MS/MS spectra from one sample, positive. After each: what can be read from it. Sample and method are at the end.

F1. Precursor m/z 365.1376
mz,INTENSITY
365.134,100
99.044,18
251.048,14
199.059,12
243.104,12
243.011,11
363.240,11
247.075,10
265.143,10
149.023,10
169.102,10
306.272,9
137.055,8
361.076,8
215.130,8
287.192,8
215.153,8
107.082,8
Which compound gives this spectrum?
Tentative composition C20H22NaO5+. This scan alone may not settle the call. Retention time: 9.0 min.

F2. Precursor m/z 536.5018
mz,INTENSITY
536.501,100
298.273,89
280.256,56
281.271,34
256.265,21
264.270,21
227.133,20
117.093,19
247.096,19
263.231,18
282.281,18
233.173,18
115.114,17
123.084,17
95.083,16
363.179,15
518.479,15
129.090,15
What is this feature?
Tentative composition C34H66NO3+. Retention time: 9.0 min.

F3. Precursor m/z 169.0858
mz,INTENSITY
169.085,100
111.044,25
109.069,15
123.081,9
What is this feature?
Tentative composition C9H13O3+. This scan alone may not settle the call. Retention time: 9.0 min.
Ranked candidates for C9H12O3 [M+H]+: 0.08 2-(3-oxobutyl)cyclopentane-1,3-dione, CC(=O)CCC1C(=O)CCC1=O; 0.04 3-methyl-2-(3-oxobutyl)-2H-furan-5-one, CC(=O)CCC1OC(=O)C=C1C; 0.03 5-(4-oxopentylidene)oxolan-2-one, CC(=O)CCC=C1CCC(=O)O1; 0.85 other

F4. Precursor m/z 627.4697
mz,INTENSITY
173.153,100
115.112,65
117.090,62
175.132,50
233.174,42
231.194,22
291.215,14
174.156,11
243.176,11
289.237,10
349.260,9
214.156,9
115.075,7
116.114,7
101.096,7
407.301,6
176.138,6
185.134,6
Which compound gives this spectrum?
Fragment formulas: 233.174 C12H25O4+, 231.194 C13H27O3+, 175.132 C9H19O3+, 173.153 C10H21O2+, 117.090 C6H13O2+, 115.112 C7H15O+. Tentative composition C32H67O11+. Retention time: 9.0 min.

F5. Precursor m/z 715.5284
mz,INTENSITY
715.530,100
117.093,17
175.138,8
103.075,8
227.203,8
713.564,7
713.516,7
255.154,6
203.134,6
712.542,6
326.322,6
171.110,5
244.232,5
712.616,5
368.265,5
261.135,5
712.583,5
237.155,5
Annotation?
Unknown. Retention time: 9.0 min.

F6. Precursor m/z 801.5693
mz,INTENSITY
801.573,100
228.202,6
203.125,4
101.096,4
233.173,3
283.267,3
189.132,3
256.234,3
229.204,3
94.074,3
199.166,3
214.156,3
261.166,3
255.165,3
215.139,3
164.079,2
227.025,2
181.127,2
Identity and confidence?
Tentative composition C42H82NaO12+. This scan alone may not settle the call. Retention time: 9.1 min.

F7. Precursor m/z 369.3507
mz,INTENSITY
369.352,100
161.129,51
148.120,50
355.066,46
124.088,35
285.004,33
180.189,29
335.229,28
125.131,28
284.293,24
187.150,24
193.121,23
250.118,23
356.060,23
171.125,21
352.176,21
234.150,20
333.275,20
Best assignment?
Tentative composition C27H45+. This scan alone may not settle the call. Much of the strong signal is not assigned to this ion. Retention time: 9.1 min.

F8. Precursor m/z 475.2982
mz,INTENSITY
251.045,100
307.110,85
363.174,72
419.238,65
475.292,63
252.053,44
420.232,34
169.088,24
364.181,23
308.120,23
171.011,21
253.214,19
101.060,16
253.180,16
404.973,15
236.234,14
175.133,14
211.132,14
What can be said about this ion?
Tentative composition C28H44O4P+. This scan alone may not settle the call. Retention time: 9.1 min.

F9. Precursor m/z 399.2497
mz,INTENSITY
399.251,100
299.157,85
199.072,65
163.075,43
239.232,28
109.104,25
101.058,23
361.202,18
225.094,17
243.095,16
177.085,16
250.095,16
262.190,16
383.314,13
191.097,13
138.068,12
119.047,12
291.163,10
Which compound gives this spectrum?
Tentative composition C18H40O7P+. Retention time: 9.2 min.

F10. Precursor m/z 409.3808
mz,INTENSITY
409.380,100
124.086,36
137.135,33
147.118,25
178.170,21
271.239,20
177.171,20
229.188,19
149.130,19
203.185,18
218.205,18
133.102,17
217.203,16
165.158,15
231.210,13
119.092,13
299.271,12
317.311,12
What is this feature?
Tentative composition C30H49+. This scan alone may not settle the call. Much of the strong signal is not assigned to this ion. Retention time: 9.3 min.

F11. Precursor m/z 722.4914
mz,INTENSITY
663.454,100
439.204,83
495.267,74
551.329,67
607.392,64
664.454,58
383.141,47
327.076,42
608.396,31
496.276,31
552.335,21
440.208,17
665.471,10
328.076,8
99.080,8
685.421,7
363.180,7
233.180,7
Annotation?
Tentative composition C44H69NO5P+. Retention time: 9.3 min.

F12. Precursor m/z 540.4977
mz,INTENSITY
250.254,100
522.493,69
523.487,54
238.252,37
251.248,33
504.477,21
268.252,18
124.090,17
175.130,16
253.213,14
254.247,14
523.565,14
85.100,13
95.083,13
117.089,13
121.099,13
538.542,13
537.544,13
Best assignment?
Precursor loses 2 H2O to 504.477. Peaks explained: 504.477 C33H62NO2+, 254.247 C16H32NO+, 253.213 C16H29O2+, 250.254 C17H32N+, 238.252 C16H32N+, 85.100 C6H13+. Ion formula C33H66NO4+; adduct and structure open. Retention time: 9.3 min.

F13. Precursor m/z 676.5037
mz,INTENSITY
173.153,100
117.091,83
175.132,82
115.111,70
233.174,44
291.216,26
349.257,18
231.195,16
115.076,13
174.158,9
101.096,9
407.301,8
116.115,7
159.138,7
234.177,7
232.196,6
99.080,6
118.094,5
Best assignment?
Fragments with one fitting formula: 159.138 C9H19O2+, 115.076 C6H11O2+. Retention time: 9.4 min.

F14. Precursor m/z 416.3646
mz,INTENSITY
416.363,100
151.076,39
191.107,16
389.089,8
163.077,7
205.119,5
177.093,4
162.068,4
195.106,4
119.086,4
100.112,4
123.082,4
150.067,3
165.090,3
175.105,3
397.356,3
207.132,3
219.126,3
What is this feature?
Fragments with one fitting formula: 119.086 C9H11+, 100.112 C6H14N+. Retention time: 9.5 min.

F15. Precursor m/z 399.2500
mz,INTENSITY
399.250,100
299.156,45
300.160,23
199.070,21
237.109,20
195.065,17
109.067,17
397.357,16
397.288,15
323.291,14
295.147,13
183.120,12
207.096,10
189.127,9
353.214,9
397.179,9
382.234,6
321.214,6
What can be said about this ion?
Ion formula C18H40O7P+; adduct and structure open. This scan alone may not settle the call. Much of the strong signal is not assigned to this ion. Retention time: 9.6 min.

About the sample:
Sample origin: Homo sapiens
Mass spectrometer: maXis
Preparation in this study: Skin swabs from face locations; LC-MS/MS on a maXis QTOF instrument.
Sample metadata: time: end of washout, week 4; material: facial skin swab; treatment: no cleanser (washout, water only)
Study: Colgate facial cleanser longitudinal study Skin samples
Keywords: Facial cleanser, skin, temporal
